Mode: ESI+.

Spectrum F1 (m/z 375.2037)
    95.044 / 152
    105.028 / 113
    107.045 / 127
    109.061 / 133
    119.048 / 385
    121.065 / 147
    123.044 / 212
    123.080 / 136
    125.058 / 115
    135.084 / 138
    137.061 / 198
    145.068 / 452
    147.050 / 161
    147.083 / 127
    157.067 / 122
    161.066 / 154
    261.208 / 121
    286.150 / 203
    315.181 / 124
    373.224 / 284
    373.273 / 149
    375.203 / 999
Low-mass fragments fit 123.080 C8H11O+, 123.044 C7H7O2+, 121.065 C8H9O+. It comes off at 3.5 min.

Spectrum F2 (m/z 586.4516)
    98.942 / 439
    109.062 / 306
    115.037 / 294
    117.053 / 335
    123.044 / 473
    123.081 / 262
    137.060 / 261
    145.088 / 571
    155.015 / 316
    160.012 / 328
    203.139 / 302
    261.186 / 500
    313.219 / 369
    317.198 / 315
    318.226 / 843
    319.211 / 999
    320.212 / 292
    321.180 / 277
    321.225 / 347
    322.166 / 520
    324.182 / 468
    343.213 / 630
Low-mass fragments fit 123.081 C8H11O+, 123.044 C7H7O2+. It comes off at 3.4 min.

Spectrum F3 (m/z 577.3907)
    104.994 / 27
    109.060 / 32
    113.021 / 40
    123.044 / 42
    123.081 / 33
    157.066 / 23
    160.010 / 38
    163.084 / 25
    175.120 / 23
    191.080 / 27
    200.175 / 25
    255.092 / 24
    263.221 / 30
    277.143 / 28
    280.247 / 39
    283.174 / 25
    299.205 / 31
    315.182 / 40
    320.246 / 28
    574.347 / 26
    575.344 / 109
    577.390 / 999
Low-mass fragments fit 123.081 C8H11O+, 123.044 C7H7O2+. It comes off at 3.4 min.

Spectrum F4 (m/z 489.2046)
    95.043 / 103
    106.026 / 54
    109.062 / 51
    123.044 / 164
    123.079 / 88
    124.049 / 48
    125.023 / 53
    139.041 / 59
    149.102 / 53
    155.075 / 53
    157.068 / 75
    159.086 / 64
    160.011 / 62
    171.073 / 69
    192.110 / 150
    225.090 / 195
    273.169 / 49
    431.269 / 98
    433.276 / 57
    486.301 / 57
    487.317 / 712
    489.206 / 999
Low-mass fragments fit 125.023 C6H5O3+, 123.044 C7H7O2+. It comes off at 3.6 min.

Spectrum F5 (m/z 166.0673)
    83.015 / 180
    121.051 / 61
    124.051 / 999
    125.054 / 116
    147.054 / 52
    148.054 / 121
No confident match or formula. It comes off at 8.5 min.

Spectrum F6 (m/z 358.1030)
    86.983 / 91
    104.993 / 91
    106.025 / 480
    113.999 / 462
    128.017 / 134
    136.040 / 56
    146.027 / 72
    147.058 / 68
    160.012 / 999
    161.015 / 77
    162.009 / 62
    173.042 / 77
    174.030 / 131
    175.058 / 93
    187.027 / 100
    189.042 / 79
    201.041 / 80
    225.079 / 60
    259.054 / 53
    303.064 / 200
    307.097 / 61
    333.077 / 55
Formula candidates: C15H18F2N3O3S+ (77% of fragment height). The first would be C15H17F2N3O3S as [M+H]+. If C15H18F2N3O3S+: fragment formulas: 147.058 C5H11N2OS+, 146.027 C5H8NO2S+. It comes off at 2.8 min.

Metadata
Species: Pseudo-nitzschia multistriata
Mass spectrometer: impact HD
Study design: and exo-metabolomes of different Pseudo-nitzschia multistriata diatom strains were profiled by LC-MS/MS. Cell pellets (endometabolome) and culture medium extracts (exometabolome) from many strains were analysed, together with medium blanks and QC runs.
Material: culture supernatant (exometabolome)
Extract: methanol; C18 solid phase extraction
Study: Pseudo-nitzschia multistriata
